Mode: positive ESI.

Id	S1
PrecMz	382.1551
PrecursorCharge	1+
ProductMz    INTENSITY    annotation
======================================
97.0650      31
101.0598     94           C5H9O2+
107.0857     31
140.0685     176          C5H8N4O+•
182.0497     607          C6H8N5S+
194.0498     310          C7H8N5S+
250.1121     1000         C11H16N5S+ (piece *n1cnc2c(NCC=C(C)C)nc(SC)nc21)
347.1849     40
382.1526     355          C16H24N5O4S+ (precursor)
Assignment: Likely CSc1nc(NCC=C(C)C)c2ncn(C3OC(CO)C(O)C3O)c2n1 (C16H23N5O4S, [M+H]+). Elutes at 7.3 min.
Possible structures for C16H23N5O4S [M+H]+ (probability): 0.72 CSc1nc(NCC=C(C)C)c2ncn(C3OC(CO)C(O)C3O)c2n1 | 0.28 something else

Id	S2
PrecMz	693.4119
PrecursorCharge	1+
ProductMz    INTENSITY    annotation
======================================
81.0709      29           C6H9+
83.8820      32
89.9443      26
135.0805     219          C9H11O+
416.1657     34
657.3981     60
675.4015     648          C40H55N2O7+
693.4141     1000         C40H57N2O8+ (precursor)
Assignment: Tentative composition C40H57N2O8+. Elutes at 7.3 min.
Possible structures (probability): 0.17 CNCCNCC1=CC2CC3(O)C4(CCCC15OC(=O)C=C5C24)CCC1C2(C=O)CCC(O)C4CC5C=CCC(C)C5CC(C(O)C13O)C42O as [M+H]+ | 0.04 COCCCOC1CCC2(C)C(C1)C(=O)C=C1C3(O)CCC4C(C)(O)C(O)C5OC6C(O)NC(CC6C5C)C(=O)N5CC5CC#CC12CCC43C as [M+H-H2O]+ | 0.79 something else

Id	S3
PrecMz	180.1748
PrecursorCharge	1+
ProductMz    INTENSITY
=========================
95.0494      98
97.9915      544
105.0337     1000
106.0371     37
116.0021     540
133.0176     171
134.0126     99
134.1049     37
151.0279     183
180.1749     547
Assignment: Tentative composition C12H22N+. Another ion of the same compound would help confirm this. Much of the strong signal is not assigned to this ion. Elutes at 7.4 min.

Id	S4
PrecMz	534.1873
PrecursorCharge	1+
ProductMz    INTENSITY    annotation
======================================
140.0686     119
162.0553     349          C9H8NO2+
293.0898     102          C14H15NO6+•
307.0711     120          C17H11N2O4+
339.0995     838          C21H13N3O2+•
349.0824     124          C19H13N2O5+
367.0941     398          C19H15N2O6+
385.1050     1000         C22H15N3O4+•
389.8442     99
473.3082     392
Assignment: Ion C28H28N3O8+, likely [M+H]+ of C28H27N3O8; structure open. Elutes at 7.4 min.

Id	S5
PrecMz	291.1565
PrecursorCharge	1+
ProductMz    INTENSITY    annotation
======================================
81.0701      61           C6H9+
97.0650      41           C6H9O+
99.0806      93           C6H11O+
115.0756     127          C6H11O2+
117.0912     35           C6H13O2+
151.0757     41           C9H11O2+
157.1227     167          C9H17O2+
207.1383     27           C13H19O2+
273.1481     25
291.1569     1000         C15H24NaO4+ (precursor)
Assignment: Ion C15H24NaO4+, likely [M+Na]+ of C15H24O4; structure open. Elutes at 7.4 min.

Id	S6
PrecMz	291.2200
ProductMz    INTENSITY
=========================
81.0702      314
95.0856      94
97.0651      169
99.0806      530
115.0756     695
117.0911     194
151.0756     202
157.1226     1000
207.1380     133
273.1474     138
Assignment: Fragments with one fitting formula: 99.0806 C6H11O+, 81.0702 C6H9+. No confident formula. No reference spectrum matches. Elutes at 7.4 min.

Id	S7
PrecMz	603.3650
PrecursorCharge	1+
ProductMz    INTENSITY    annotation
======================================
79.0545      121          C6H7+
105.0701     124          C8H9+
114.0915     75           C6H12NO+
150.0915     64           C9H12NO+
178.1232     83           C11H16NO+
182.1178     67           C10H16NO2+
196.1335     60           C11H18NO2+
541.3643     151          C32H49N2O5+
559.3754     1000         C32H51N2O6+
603.3667     127          C33H51N2O8+ (precursor)
Assignment: Tentative composition C33H51N2O8+. Another ion of the same compound would help confirm this. Elutes at 7.4 min.

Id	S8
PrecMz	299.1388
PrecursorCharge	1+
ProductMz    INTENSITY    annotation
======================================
108.0809     151          C7H10N+
110.0966     70           C7H12N+
120.0446     88           C7H6NO+
122.0966     59           C8H12N+
138.0915     115          C8H12NO+
150.0917     1000         C9H12NO+
162.0553     781          C9H8NO2+
229.1341     82           C14H17N2O+
257.1288     164          C15H17N2O2+
299.1390     741          C17H19N2O3+ (precursor)
Assignment: The ion is C17H19N2O3+. This scan alone may not settle the call. Elutes at 7.5 min.

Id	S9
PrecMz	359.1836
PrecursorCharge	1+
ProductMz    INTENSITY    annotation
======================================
95.0494      42           C6H7O+
95.0855      80           C7H11+
97.0649      46           C6H9O+
109.0653     48           C7H9O+
109.1014     39           C8H13+
119.0859     44           C9H11+
341.1843     121
341.2199     38
342.1963     94
359.1839     1000         C19H28NaO5+ (precursor)
Assignment: Tentative composition C19H28NaO5+. Another ion of the same compound would help confirm this. Elutes at 7.5 min.

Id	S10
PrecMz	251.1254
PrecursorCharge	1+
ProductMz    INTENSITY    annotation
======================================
107.0857     48           C8H11+
111.0056     44           C3H4NaO3+
123.0809     59           C8H11O+
149.0965     67           C10H13O+
159.1171     43           C12H15+
191.1066     48           C12H15O2+
191.1436     47
207.0809     274
233.1539     60
251.1258     1000         C12H20NaO4+ (precursor)
Assignment: Ion C12H20NaO4+, likely [M+Na]+ of C12H20O4; structure open. This scan alone may not settle the call. Elutes at 7.5 min.

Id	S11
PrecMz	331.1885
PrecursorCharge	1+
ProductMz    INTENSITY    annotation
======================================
81.0703      54           C6H9+
93.0700      62           C7H9+
95.0857      73           C7H11+
109.0653     72           C7H9O+
145.1012     69           C11H13+
151.0757     73           C9H11O2+
198.1858     160
273.1468     39           C15H22NaO3+
313.1798     95
331.1891     1000         C18H28NaO4+ (precursor)
Assignment: Tentative composition C18H28NaO4+. This scan alone may not settle the call. Elutes at 7.5 min.

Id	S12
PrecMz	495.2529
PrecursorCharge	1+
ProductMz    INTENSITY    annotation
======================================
76.0219      303          C2H6NS+
91.0546      307          C7H7+
93.0701      266          C7H9+
116.0168     390          C4H6NOS+
119.0857     250          C9H11+
129.0703     268          C10H9+
131.0857     253          C10H11+
144.0117     264          C5H6NO2S+
162.0222     1000         C5H8NO3S+
179.0488     642
Assignment: Ion C25H39N2O6S+, likely [M+H]+ of C25H38N2O6S; structure open. Elutes at 7.5 min.
Possible structures for C25H38N2O6S [M+H]+ (probability): 0.18 Leukotriene d5, CCC=CCC=CCC=CC=CC=CC(SCC(N)C(=O)NCC(=O)O)C(O)CCCC(=O)O | 0.82 something else

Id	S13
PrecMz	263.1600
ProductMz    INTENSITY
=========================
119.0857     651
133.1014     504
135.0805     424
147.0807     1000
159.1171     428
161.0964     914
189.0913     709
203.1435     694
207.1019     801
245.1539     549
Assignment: No confident formula. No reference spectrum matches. Elutes at 7.5 min.

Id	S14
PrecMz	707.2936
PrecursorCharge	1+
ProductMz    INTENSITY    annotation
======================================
239.1183     70           C15H15N2O+
241.0976     144          C14H13N2O2+
241.1338     170          C15H17N2O+
267.1129     396          C16H15N2O2+
285.1234     1000         C16H17N2O3+
339.0983     218          C18H15N2O5+
373.1405     63           C19H21N2O6+
399.1194     210          C20H19N2O7+
438.2038     93           C24H28N3O5+
675.2662     63           C35H39N4O10+
Assignment: Tentative composition C36H43N4O11+. Elutes at 7.6 min.

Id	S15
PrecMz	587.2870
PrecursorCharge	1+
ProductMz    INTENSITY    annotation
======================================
108.0809     160          C7H10N+
134.0602     75           C8H8NO+
146.0602     711          C9H8NO+
150.0916     114          C9H12NO+
164.0708     220          C9H10NO2+
182.0814     292          C9H12NO3+
255.1494     199          C16H19N2O+
283.1441     1000         C17H19N2O2+
438.2029     133          C24H28N3O5+
587.2872     46           C33H39N4O6+ (precursor)
Assignment: Ion C33H39N4O6+, likely [M+H]+ of C33H38N4O6; structure open. Elutes at 7.6 min.
Possible structures for C33H38N4O6 [M+H]+ (probability): 0.12 C=CC1=C(C)C(Cc2[nH]c(C3CC(=O)c4c3[nH]c(Cc3[nH]c(C=O)c(C)c3CCO)c4C)c(CCC(=O)O)c2C)NC1=O | 0.88 something else

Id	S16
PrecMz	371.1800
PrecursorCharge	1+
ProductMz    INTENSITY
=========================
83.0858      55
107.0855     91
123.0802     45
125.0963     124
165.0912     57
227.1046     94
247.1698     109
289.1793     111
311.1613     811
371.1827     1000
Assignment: Fragments with one fitting formula: 165.0912 C10H13O2+, 125.0963 C8H13O+, 123.0802 C8H11O+, 107.0855 C8H11+, 83.0858 C6H11+. No confident formula. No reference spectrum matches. Elutes at 7.6 min.

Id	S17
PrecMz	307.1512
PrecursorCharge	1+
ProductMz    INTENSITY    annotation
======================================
193.0841     61           C9H14NaO3+
275.1254     1000         C14H20NaO4+
307.1515     545          C15H24NaO5+ (precursor)
Assignment: Tentative composition C15H24NaO5+. This scan alone may not settle the call. Elutes at 7.6 min.
Possible structures for C15H24O5 [M+Na]+ (probability): 0.28 Dihydroartemisinin, CC1CCC2C(C)C(O)OC3OC4(C)CCC1C32OO4 | 0.12 CC1CCC2C(C)C(O)OC3OCC4(C)CC1C32OO4 | 0.10 CC(C=O)C1CCC(C)C2CCC3(C)OOC12C(O)O3 | 0.03 CC1C(O)OC2OC3(C)CCC4(C)CCCC1C24OO3 | 0.03 CC1CCC2C(C)C(O)OC3OC4(C)OC32C1CC4O | 0.44 something else

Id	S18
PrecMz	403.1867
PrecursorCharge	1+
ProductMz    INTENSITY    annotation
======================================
136.0762     50           C8H10NO+
148.0760     31
166.0865     679          C9H12NO2+
180.1018     61           C10H14NO2+
208.0972     1000         C11H14NO3+
Assignment: Ion C21H27N2O6+, likely [M+H]+ of C21H26N2O6; structure open. Elutes at 7.6 min.
Possible structures for C21H26N2O6 [M+H]+ (probability): 0.43 COC(=O)CCc1c(Cc2[nH]c(C=O)c(C)c2CCC(=O)OC)[nH]c(C=O)c1C | 0.03 COC(=O)CCc1c(C=O)[nH]c(Cc2[nH]c(C=O)c(C)c2CCC(=O)OC)c1C (in silico) | 0.54 something else

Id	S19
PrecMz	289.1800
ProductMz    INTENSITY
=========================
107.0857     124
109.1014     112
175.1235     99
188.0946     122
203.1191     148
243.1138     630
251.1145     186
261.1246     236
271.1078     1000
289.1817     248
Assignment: Tentative composition C18H25O3+. Elutes at 7.6 min.

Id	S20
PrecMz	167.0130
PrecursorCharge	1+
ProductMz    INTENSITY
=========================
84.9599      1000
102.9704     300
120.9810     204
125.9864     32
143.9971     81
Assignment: Reads as inorganic or metal-containing ion. Elutes at 7.7 min.

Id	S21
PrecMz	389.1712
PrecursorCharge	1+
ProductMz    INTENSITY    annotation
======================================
85.0651      279          C5H9O+
123.0809     265          C8H11O+
253.1698     365          C17H21N2+
255.1138     897          C15H15N2O2+
283.1066     611
287.1395     1000         C16H19N2O3+
329.1481     501
345.2172     286
361.1765     440          C19H25N2O5+
371.1840     167
Assignment: Ion C20H25N2O6+, likely [M+H]+ of C20H24N2O6; structure open. Elutes at 7.7 min.
Possible structures for C20H24N2O6 [M+H]+ (probability): 0.10 COC(=O)CCc1c(-c2[nH]c(C=O)c(C)c2CCC(=O)OC)[nH]c(C=O)c1C | 0.09 COC(=O)CCc1c(C=O)[nH]c(-c2[nH]c(C=O)c(CCC(=O)OC)c2C)c1C | 0.81 something else

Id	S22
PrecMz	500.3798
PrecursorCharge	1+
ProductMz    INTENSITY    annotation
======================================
83.0858      118          C6H11+
89.0599      321          C4H9O2+
115.0756     84           C6H11O2+
117.0912     1000         C6H13O2+
133.0861     260          C6H13O3+
175.1333     411          C9H19O3+
177.1125     69           C8H17O4+
233.1754     138          C12H25O4+
327.2019     143          C14H31O8+
447.3469     88
Assignment: Likely PPG (8), CC(O)COC(C)COC(C)COC(C)COC(C)COC(C)COC(C)COC(C)CO or a close isomer (C24H50O9, [M+NH4]+). Elutes at 7.8 min.
Possible structures for C24H50O9 [M+NH4]+ (probability): 0.46 PPG (8), CC(O)COC(C)COC(C)COC(C)COC(C)COC(C)COC(C)COC(C)CO | 0.11 CC(O)COC(C)COC(C)COC(C)COCC(C)OCC(C)OCC(C)OCC(C)O | 0.07 OCCCOCCCOCCCOCCCOCCCOCCCOCCCOCCCO | 0.36 something else

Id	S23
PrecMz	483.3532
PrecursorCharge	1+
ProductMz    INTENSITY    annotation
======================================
89.0600      67           C4H9O2+
99.0806      53           C6H11O+
115.0753     114          C6H11O2+
117.0912     1000         C6H13O2+
175.1332     276          C9H19O3+
233.1737     97
284.0923     163
326.1025     204
358.1290     147
447.3488     134
Assignment: [M+H]+ of C24H50O9; best candidate, uncertain: PPG (8), CC(O)COC(C)COC(C)COC(C)COC(C)COC(C)COC(C)COC(C)CO. Class: Organooxygen compounds. Elutes at 7.8 min.
Possible structures for C24H50O9 [M+H]+ (probability): 0.60 PPG (8), CC(O)COC(C)COC(C)COC(C)COC(C)COC(C)COC(C)COC(C)CO | 0.06 CC(O)COC(C)COC(C)COC(C)COCC(C)OCC(C)OCC(C)OCC(C)O | 0.06 OCCCOCCCOCCCOCCCOCCCOCCCOCCCOCCCO | 0.28 something else

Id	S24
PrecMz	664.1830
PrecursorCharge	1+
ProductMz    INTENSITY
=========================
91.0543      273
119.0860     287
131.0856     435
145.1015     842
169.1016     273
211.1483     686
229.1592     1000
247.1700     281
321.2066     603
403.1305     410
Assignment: Fragments with one fitting formula: 169.1016 C13H13+, 145.1015 C11H13+, 131.0856 C10H11+, 119.0860 C9H11+, 91.0543 C7H7+. Possible markers: 91.0543 (benzyl or tropylium). Ranked ion formulas (unconfirmed): C25H34N3O18+ 0.18. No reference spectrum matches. Elutes at 7.8 min.

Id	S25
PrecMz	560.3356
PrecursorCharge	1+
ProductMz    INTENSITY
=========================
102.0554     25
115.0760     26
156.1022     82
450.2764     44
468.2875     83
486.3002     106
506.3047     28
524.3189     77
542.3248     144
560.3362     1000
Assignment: Losses from the precursor: H2O to 542.3248, 3 H2O to 506.3047. Fragments with one fitting formula: 156.1022 C8H14NO2+, 115.0760 C6H11O2+, 102.0554 C4H8NO2+. Ranked ion formulas (unconfirmed): C33H47NNaO5+ 0.22. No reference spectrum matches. Elutes at 7.8 min.

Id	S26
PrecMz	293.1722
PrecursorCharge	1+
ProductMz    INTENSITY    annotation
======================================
111.0055     35           C3H4NaO3+
121.1012     15
123.0806     26           C8H11O+
145.1015     13
205.1567     427          C12H22NaO+
231.1724     135          C14H24NaO+
233.1538     15
247.1672     73           C14H24NaO2+
275.1619     281          C15H24NaO3+
293.1722     1000         C15H26NaO4+ (precursor)
Assignment: Ion C15H26NaO4+, likely [M+Na]+ of C15H26O4; structure open. Elutes at 7.8 min.

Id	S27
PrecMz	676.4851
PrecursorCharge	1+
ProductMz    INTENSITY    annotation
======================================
75.0445      252          C3H7O2+
89.0599      997          C4H9O2+
101.0599     310          C5H9O2+
103.0755     1000         C5H11O2+
115.0754     234          C6H11O2+
117.0908     276          C6H13O2+
133.0860     473          C6H13O3+
147.1018     623          C7H15O3+
161.1177     367          C8H17O3+
389.1337     229
Assignment: Ion C32H70NO13+, likely [M+NH4]+ of C32H66O13; structure open. Elutes at 7.8 min.

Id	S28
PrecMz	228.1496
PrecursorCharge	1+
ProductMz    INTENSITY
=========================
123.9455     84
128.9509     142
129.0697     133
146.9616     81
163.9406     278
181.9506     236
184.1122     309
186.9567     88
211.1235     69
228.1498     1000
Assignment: Tentative composition C14H18N3+. Elutes at 7.9 min.

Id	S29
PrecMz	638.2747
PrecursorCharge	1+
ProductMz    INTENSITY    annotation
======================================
76.0219      108          C2H6NS+
91.0543      100          C7H7+
119.0857     125          C9H11+
162.0219     173          C5H8NO3S+
179.0488     188
231.0436     271
233.0595     173
388.1948     230          C22H30NO3S+
491.2215     1000         C25H35N2O6S+
563.2433     113          C28H39N2O8S+
Assignment: Ion C30H44N3O10S+, likely [M+H]+ of C30H43N3O10S; structure open. Class: Carboxylic acids and derivatives. Elutes at 7.9 min.

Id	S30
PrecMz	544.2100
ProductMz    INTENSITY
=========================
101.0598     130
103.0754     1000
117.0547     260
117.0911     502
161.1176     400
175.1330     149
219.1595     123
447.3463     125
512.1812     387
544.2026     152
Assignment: Fragments with one fitting formula: 161.1176 C8H17O3+, 117.0911 C6H13O2+, 117.0547 C5H9O3+, 103.0754 C5H11O2+, 101.0598 C5H9O2+. No confident formula. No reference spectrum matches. Elutes at 7.9 min.

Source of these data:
Species: Pseudo-nitzschia hasleana
Mass spectrometer: Q-Exactive
Material: culture dissolved organic matter
Extract: filtered (DOM)
Study: Pseudonitzschia Metabolomes
